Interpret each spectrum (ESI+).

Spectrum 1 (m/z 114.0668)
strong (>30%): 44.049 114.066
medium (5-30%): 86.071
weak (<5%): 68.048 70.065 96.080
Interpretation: [M+H]+ of C4H7N3O, probably Creatinine, CN1CC(=O)NC1=N. Likely class: Carboxylic acids and derivatives. Observed at 10.6 min.
Ranked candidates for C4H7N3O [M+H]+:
Creatinine, CN1CC(=O)NC1=N: 0.84
none of these: 0.16
Annotated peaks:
114.066: C4H8N3O+ (precursor)
86.071: C3H8N3+ (loss of CO)
44.049: C2H6N+ (loss of C2H2N2O)

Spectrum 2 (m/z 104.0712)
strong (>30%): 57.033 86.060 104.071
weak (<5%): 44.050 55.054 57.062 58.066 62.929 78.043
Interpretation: [M+H]+ of C4H9NO2; a weak lead is 3-aminoisobutanoic acid, CC(CN)C(=O)O or something close to it. Observed at 10.9 min.
Ranked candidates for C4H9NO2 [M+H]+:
3-aminoisobutanoic acid, CC(CN)C(=O)O: 0.39
none of these: 0.61
Annotated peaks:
104.071: C4H10NO2+ (precursor)
86.060: C4H8NO+ (loss of H2O)
57.033: C3H5O+ (loss of CH5NO)

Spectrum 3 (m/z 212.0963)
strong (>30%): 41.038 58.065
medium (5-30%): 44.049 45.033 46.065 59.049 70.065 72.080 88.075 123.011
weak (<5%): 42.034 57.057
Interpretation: [M]+ of C7H18NO4S, probably C[N+](C)(CCO)CCCS(=O)(=O)[O-]. Likely class: Organic sulfonic acids and derivatives. Observed at 11.0 min.
Ranked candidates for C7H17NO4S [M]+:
C[N+](C)(CCO)CCCS(=O)(=O)[O-]: 0.81
none of these: 0.19
Annotated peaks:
123.011: C3H7O3S+ (loss of C4H11NO)
88.075: C4H10NO+
72.080: C4H10N+
70.065: C4H8N+
59.049: C3H7O+
58.065: C3H8N+ dimethyliminium
46.065: C2H8N+
45.033: C2H5O+
44.049: C2H6N+
41.038: C3H5+

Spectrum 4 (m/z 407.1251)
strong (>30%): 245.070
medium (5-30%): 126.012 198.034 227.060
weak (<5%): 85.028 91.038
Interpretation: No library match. Formula candidates: C14H23N4O8S+ 0.22. Mass differences fit C6H10O5 to 245.070, C6H12O6 to 227.060. Observed at 11.4 min.

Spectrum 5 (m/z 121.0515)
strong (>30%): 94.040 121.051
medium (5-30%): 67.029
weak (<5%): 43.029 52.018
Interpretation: [M+H]+ of C5H4N4, probably Purine, c1ncc2nc[nH]c2n1. Observed at 11.5 min.
Ranked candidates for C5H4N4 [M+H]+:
Purine, c1ncc2nc[nH]c2n1: 0.86
none of these: 0.14
Annotated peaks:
121.051: C5H5N4+ (precursor)
94.040: C4H4N3+ (loss of HCN)
67.029: C3H3N2+ (loss of C2H2N2)
52.018: C3H2N+ (loss of C2H3N3)

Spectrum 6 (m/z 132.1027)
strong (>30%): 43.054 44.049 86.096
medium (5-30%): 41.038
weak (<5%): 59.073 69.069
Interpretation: [M+H]+ of C6H13NO2; a weak lead is Isoleucine, CCC(C)C(N)C(=O)O or something close to it. Likely class: Carboxylic acids and derivatives. Observed at 11.7 min.
Ranked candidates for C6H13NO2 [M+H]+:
Isoleucine, CCC(C)C(N)C(=O)O: 0.65
Leucine, CC(C)CC(N)C(=O)O: 0.16
none of these: 0.19
Annotated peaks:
86.096: C5H12N+ (loss of CH2O2)
44.049: C2H6N+ (loss of C4H8O2)
43.054: C3H7+ (loss of C3H7NO2)
41.038: C3H5+ (loss of C3H9NO2)

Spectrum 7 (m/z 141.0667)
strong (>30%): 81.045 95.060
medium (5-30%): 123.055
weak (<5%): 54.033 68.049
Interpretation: [M+H]+ of C6H8N2O2, probably imidazole propionate, O=C(O)CCc1c[nH]cn1. Likely class: Azoles. Observed at 12.0 min.
Ranked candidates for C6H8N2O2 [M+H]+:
imidazole propionate, O=C(O)CCc1c[nH]cn1: 0.71
none of these: 0.29
Annotated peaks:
123.055: C6H7N2O+ (loss of H2O)
95.060: C5H7N2+ (loss of CH2O2)
81.045: C4H5N2+ (loss of C2H4O2)

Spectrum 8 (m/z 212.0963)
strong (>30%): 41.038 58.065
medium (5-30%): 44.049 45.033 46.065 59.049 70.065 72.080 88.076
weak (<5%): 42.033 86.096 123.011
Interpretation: [M]+ of C7H18NO4S, probably C[N+](C)(CCO)CCCS(=O)(=O)[O-]. Likely class: Organic sulfonic acids and derivatives. Observed at 12.1 min.
Ranked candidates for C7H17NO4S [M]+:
C[N+](C)(CCO)CCCS(=O)(=O)[O-]: 0.81
none of these: 0.19
Annotated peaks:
88.076: C4H10NO+
72.080: C4H10N+
70.065: C4H8N+
59.049: C3H7O+
58.065: C3H8N+ dimethyliminium
46.065: C2H8N+
45.033: C2H5O+
44.049: C2H6N+
42.033: C2H4N+
41.038: C3H5+

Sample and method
Source: Mus musculus
MS platform: Agilent 6545 series quadrupole
Preparation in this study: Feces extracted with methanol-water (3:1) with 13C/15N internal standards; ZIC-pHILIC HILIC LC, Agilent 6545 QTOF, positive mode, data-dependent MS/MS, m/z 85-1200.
Sample: strain: C57BL/6; mouse group: C; material: feces; time: day 6
Project: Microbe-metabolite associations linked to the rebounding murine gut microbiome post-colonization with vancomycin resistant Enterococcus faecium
